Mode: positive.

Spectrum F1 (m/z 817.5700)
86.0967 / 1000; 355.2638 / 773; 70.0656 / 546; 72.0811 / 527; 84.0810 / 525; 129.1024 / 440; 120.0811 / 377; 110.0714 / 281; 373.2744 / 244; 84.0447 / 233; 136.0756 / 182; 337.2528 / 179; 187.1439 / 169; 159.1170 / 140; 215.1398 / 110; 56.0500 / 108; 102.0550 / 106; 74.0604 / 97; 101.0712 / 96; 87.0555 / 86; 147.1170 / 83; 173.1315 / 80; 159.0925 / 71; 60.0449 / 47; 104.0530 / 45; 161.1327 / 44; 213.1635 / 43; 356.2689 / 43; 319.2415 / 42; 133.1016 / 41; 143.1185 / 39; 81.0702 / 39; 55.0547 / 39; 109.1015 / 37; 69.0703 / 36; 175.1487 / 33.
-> Low-mass fragments fit 159.1170 C12H15+, 147.1170 C11H15+, 136.0756 C8H10NO+, 129.1024 C6H13N2O+, 120.0811 C8H10N+, 110.0714 C5H8N3+, 102.0550 C4H8NO2+, 101.0712 C4H9N2O+, 87.0555 C3H7N2O+, 86.0967 C5H12N+, 84.0810 C5H10N+, 84.0447 C4H6NO+, 74.0604 C3H8NO+, 72.0811 C4H10N+, 70.0656 C4H8N+, 56.0500 C3H6N+. Commonly read as 136.0756 (tyrosine immonium), 120.0811 (phenylalanine immonium), 110.0714 (histidine immonium), though other structures fit. RT 272 s.

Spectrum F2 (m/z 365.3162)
365.3169 / 1000 "C22H41N2O2+ precursor"; 72.0812 / 735 "C4H10N+"; 348.2904 / 693 "C22H38NO2+ loss of NH3"; 70.0655 / 232 "C4H8N+"; 95.0857 / 113 "C7H11+"; 81.0701 / 107 "C6H9+"; 349.2946 / 76; 67.0546 / 76 "C5H7+"; 121.1014 / 72 "C9H13+"; 109.1014 / 60 "C8H13+"; 93.0700 / 56 "C7H9+"; 330.2789 / 45 "C22H36NO+ loss of H2O + NH3"; 98.0602 / 44 "C5H8NO+"; 133.1014 / 43 "C10H13+"; 55.0549 / 42 "C4H7+"; 73.0652 / 41 "C4H9O+"; 119.0858 / 38 "C9H11+"; 79.0545 / 38 "C6H7+"; 107.0857 / 37 "C8H11+"; 135.1168 / 34 "C10H15+"; 147.1171 / 34 "C11H15+"; 231.2108 / 33 "C17H27+"; 149.1324 / 29; 69.0702 / 28; 89.1076 / 26; 105.0700 / 25; 123.1170 / 25; 161.1328 / 24; 83.0859 / 24.
-> Tentatively the lipid FA 18:3;O amide of putrescine (C22H40N2O2, [M+H]+). (p = 0.85). RT 272 s.

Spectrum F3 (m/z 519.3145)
447.2935 / 1000 "C21H44NaO8+ loss of C3H4O2"; 519.3144 / 868 "C24H48NaO10+ precursor"; 448.2958 / 107; 148.0043 / 75.
-> Tentatively CCCCCCCOCCOCCOCCOCCOCCOCCOCCOCCC(=O)O (C24H48O10, [M+Na]+). This scan alone may not settle the call. (p = 0.58). RT 274 s.
Possible structures for C24H48O10 [M+Na]+ (probability): CCCCCCCOCCOCCOCCOCCOCCOCCOCCOCCC(=O)O 0.58; none of these 0.42

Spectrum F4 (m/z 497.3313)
59.0497 / 1000 "C3H7O+"; 131.0704 / 937 "C6H11O3+"; 103.0755 / 141 "C5H11O2+"; 117.0912 / 73 "C6H13O2+"; 331.0818 / 38; 132.0737 / 32.
-> Ion C24H49O10+, likely [M+H]+ of C24H48O10; structure open. (p = 0.83). RT 275 s.
Possible structures for C24H48O10 [M+H]+ (probability): CC(O)COC(C)COC(C)COC(C)COC(C)COC(C)COC(C)COC(C)C(=O)O (in silico) 0.18; CC(O)COC(C)COC(C)COC(C)C(=O)OC(C)COC(C)COC(C)COC(C)CO 0.05; CC(O)COC(C)COC(C)COC(C)COC(C)COC(C)COC(C)COCCC(=O)O 0.04; none of these 0.73

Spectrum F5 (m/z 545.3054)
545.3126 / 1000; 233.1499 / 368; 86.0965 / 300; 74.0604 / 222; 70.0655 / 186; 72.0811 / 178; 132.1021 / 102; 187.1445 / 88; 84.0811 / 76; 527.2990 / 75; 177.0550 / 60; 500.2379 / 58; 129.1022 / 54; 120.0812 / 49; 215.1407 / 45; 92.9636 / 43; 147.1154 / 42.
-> Low-mass fragments fit 132.1021 C6H14NO2+, 129.1022 C6H13N2O+, 120.0812 C8H10N+, 86.0965 C5H12N+, 84.0811 C5H10N+, 74.0604 C3H8NO+, 72.0811 C4H10N+, 70.0655 C4H8N+. Commonly read as 86.0965 (leucine or isoleucine immonium), 84.0811 (lysine or pipecolate immonium), 70.0655 (proline immonium), though other structures fit. Candidate ion formulas, none certain: C26H45N2O10+ 0.23. RT 276 s.

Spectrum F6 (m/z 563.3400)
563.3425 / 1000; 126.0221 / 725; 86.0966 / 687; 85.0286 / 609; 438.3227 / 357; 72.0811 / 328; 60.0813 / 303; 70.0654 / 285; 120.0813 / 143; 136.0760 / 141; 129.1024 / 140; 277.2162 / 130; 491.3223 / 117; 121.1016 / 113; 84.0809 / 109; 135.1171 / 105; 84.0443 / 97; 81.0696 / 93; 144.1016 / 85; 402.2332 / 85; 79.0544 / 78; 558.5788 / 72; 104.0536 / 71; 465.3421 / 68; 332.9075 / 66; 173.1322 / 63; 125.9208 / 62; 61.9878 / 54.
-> Low-mass fragments fit 173.1322 C13H17+, 136.0760 C8H10NO+, 135.1171 C10H15+, 129.1024 C6H13N2O+, 121.1016 C9H13+, 120.0813 C8H10N+, 86.0966 C5H12N+, 85.0286 C4H5O2+, 84.0809 C5H10N+, 84.0443 C4H6NO+, 81.0696 C6H9+, 79.0544 C6H7+, 72.0811 C4H10N+, 70.0654 C4H8N+, 60.0813 C3H10N+. Commonly read as 136.0760 (tyrosine immonium), 120.0813 (phenylalanine immonium), 86.0966 (leucine or isoleucine immonium), though other structures fit. RT 276 s.

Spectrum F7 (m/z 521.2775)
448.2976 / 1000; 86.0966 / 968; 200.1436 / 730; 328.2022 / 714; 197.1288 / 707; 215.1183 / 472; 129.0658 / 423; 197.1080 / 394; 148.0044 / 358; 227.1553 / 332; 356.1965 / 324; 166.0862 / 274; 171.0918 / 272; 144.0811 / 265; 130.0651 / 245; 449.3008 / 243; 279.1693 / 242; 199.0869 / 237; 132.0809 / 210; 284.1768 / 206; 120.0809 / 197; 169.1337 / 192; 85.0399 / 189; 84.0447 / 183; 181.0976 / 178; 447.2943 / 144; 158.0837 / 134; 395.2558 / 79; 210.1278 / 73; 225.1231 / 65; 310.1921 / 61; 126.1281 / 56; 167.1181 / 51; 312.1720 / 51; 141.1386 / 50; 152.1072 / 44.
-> Low-mass fragments fit 171.0918 C11H11N2+, 169.1337 C9H17N2O+, 167.1181 C9H15N2O+, 144.0811 C10H10N+, 132.0809 C9H10N+, 130.0651 C9H8N+, 129.0658 C5H9N2O2+, 126.1281 C8H16N+, 120.0809 C8H10N+, 86.0966 C5H12N+, 85.0399 C3H5N2O+, 84.0447 C4H6NO+. Commonly read as 130.0651 (indole methylene), 120.0809 (phenylalanine immonium), 86.0966 (leucine or isoleucine immonium), though other structures fit. RT 276 s.

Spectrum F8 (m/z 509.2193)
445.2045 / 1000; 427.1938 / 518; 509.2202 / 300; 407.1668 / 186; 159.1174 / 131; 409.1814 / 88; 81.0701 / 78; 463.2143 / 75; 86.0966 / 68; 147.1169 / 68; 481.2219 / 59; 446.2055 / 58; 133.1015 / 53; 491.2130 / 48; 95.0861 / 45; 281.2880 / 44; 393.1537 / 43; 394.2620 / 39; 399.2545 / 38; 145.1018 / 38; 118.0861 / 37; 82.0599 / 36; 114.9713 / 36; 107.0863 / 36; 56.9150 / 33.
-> Mass differences fit CH2O2 + H2O to 445.2045. Low-mass fragments fit 159.1174 C12H15+, 147.1169 C11H15+, 133.1015 C10H13+, 86.0966 C5H12N+, 81.0701 C6H9+. RT 278 s.

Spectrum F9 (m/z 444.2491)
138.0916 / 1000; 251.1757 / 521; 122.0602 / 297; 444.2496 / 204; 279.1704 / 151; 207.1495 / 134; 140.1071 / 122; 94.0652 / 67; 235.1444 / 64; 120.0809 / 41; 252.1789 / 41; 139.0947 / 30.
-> Candidate ion formulas, none certain: C24H34N3O5+ 0.73. If right, neutral C24H33N3O5, [M+H]+. If C24H34N3O5+: peaks explained: 279.1704 C15H23N2O3+, 251.1757 C14H23N2O2+, 235.1444 C13H19N2O2+, 207.1495 C12H19N2O+, 140.1071 C8H14NO+, 138.0916 C8H12NO+, 122.0602 C7H8NO+, 120.0809 C8H10N+, 94.0652 C6H8N+. RT 281 s.

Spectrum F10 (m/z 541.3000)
251.1758 / 1000 "C14H23N2O2+"; 138.0915 / 940 "C8H12NO+"; 279.1704 / 521 "C15H23N2O3+"; 116.0708 / 517 "C5H10NO2+"; 120.0808 / 312 "C8H10N+"; 426.2429 / 234 "C27H30N4O+•"; 541.3060 / 201 "C29H41N4O6+ precursor"; 207.1499 / 185 "C12H19N2O+"; 263.1391 / 181 "C14H19N2O3+"; 131.0703 / 170 "C6H11O3+"; 59.0496 / 152 "C3H7O+"; 140.1071 / 151 "C8H14NO+"; 86.0966 / 147 "C5H12N+"; 235.1446 / 145 "C13H19N2O2+"; 70.0656 / 137 "C4H8N+"; 122.0600 / 117 "C7H8NO+"; 445.2040 / 50; 252.1803 / 50; 84.0810 / 34; 103.0759 / 32.
-> Ion C29H41N4O6+, likely [M+H]+ of C29H40N4O6; structure open. (p = 0.74). RT 281 s.

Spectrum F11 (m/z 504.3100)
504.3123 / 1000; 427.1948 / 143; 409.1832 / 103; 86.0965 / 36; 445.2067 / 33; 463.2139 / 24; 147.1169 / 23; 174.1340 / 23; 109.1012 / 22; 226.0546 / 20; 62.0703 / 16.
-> Low-mass fragments fit 147.1169 C11H15+, 109.1012 C8H13+, 86.0965 C5H12N+. Commonly read as 86.0965 (leucine or isoleucine immonium), though other structures fit. RT 282 s.

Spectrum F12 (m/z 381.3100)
363.3010 / 1000 "C22H39N2O2+ loss of H2O"; 72.0812 / 593 "C4H10N+"; 346.2747 / 552 "C22H36NO2+ loss of H2O + NH3"; 381.3097 / 277 "C22H41N2O3+ precursor"; 292.2272 / 266 "C18H30NO2+ loss of C4H11NO"; 163.0757 / 191 "C10H11O2+"; 69.0703 / 183 "C5H9+"; 151.0757 / 182 "C9H11O2+"; 275.2005 / 177; 83.0858 / 100 "C6H11+"; 247.2060 / 89 "C17H27O+"; 364.3046 / 78; 257.1897 / 72; 175.1122 / 59 "C12H15O+"; 149.0963 / 54 "C10H13O+"; 347.2800 / 53; 229.1957 / 47; 362.2882 / 46; 131.0856 / 43 "C10H11+"; 165.0913 / 43 "C10H13O2+"; 95.0855 / 43 "C7H11+"; 81.0702 / 40 "C6H9+"; 145.1019 / 39; 70.0656 / 38.
-> Tentative composition C22H41N2O3+. (p = 0.56). RT 284 s.

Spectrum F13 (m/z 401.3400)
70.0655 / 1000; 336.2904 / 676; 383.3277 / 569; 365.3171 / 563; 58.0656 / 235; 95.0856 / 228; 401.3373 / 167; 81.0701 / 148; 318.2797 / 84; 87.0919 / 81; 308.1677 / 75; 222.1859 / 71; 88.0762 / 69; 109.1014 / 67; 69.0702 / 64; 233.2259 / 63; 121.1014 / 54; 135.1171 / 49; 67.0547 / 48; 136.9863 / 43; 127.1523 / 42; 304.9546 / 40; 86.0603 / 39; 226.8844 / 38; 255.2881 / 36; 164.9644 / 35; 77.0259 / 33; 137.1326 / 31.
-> Low-mass fragments fit 121.1014 C9H13+, 109.1014 C8H13+, 95.0856 C7H11+, 88.0762 C4H10NO+, 87.0919 C4H11N2+, 81.0701 C6H9+, 70.0655 C4H8N+, 69.0702 C5H9+, 58.0656 C3H8N+. Commonly read as 70.0655 (proline immonium), though other structures fit. RT 285 s.

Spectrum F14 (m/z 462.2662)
126.0221 / 1000 "C2H8NO3S+"; 337.2526 / 761 "C24H33O+"; 75.0266 / 687 "C3H7S+"; 319.2421 / 503 "C24H31+"; 462.2603 / 495; 209.1326 / 460 "C16H17+"; 227.1437 / 430 "C16H19O+"; 335.2375 / 248 "C24H31O+"; 159.1170 / 244 "C12H15+"; 208.0646 / 229 "C7H14NO4S+"; 199.1486 / 203 "C15H19+"; 107.0856 / 181 "C8H11+"; 444.2944 / 181; 92.0530 / 167 "C3H10NS+"; 227.1785 / 150; 213.1639 / 148 "C16H21+"; 185.1322 / 143 "C14H17+"; 426.2854 / 136; 145.1014 / 126 "C11H13+"; 81.0700 / 121 "C6H9+"; 95.0855 / 117 "C7H11+"; 119.0854 / 110 "C9H11+"; 317.2271 / 109 "C24H29+"; 157.1015 / 107 "C12H13+"; 121.1014 / 100 "C9H13+"; 147.1168 / 96 "C11H15+"; 211.1481 / 96 "C16H19+"; 241.1954 / 95 "C18H25+"; 171.1167 / 92 "C13H15+"; 183.1168 / 87 "C14H15+"; 225.1640 / 86 "C17H21+"; 105.0699 / 85 "C8H9+"; 133.1011 / 82 "C10H13+"; 338.2552 / 82; 161.1322 / 81 "C12H17+"; 93.0699 / 80 "C7H9+".
-> Tentative composition C26H40NO4S+. May be an in-source fragment. (p = 0.78). RT 286 s.

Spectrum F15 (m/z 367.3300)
367.3329 / 1000 "C22H43N2O2+ precursor"; 350.3059 / 921 "C22H40NO2+ loss of NH3"; 72.0812 / 799 "C4H10N+"; 332.2952 / 182 "C22H38NO+ loss of H2O + NH3"; 95.0856 / 105 "C7H11+"; 70.0656 / 88 "C4H8N+"; 349.3217 / 87 "C22H41N2O+ loss of H2O"; 81.0702 / 86 "C6H9+"; 121.1013 / 84 "C9H13+"; 67.0546 / 48 "C5H7+"; 351.3116 / 44; 345.1719 / 40; 69.0703 / 39 "C5H9+"; 109.1012 / 38 "C8H13+"; 107.0858 / 34; 363.1884 / 34; 135.1168 / 30; 55.0546 / 29.
-> Tentatively the lipid FA 18:2;O amide of putrescine (C22H42N2O2, [M+H]+). (p = 0.70). RT 287 s.

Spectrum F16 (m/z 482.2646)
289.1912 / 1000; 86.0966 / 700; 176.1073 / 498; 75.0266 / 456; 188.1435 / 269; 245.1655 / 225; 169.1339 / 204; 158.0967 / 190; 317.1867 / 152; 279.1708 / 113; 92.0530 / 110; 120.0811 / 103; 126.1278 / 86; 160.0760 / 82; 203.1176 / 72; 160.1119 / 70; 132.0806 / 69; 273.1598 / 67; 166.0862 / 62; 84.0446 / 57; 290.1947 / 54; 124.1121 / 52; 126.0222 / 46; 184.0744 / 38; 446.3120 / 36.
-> Low-mass fragments fit 169.1339 C9H17N2O+, 160.1119 C11H14N+, 158.0967 C11H12N+, 132.0806 C9H10N+, 126.1278 C8H16N+, 124.1121 C8H14N+, 120.0811 C8H10N+, 86.0966 C5H12N+, 84.0446 C4H6NO+. Candidate ion formulas, none certain: C27H36N3O5+ 0.40. RT 288 s.

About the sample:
Species: Mus musculus
Instrument: Q Exactive
Method: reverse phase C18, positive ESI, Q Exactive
Material: colon
Extract: methanol-water (1:1)
Dataset: ABX 3D Mouse Plates 1-16
MassIVE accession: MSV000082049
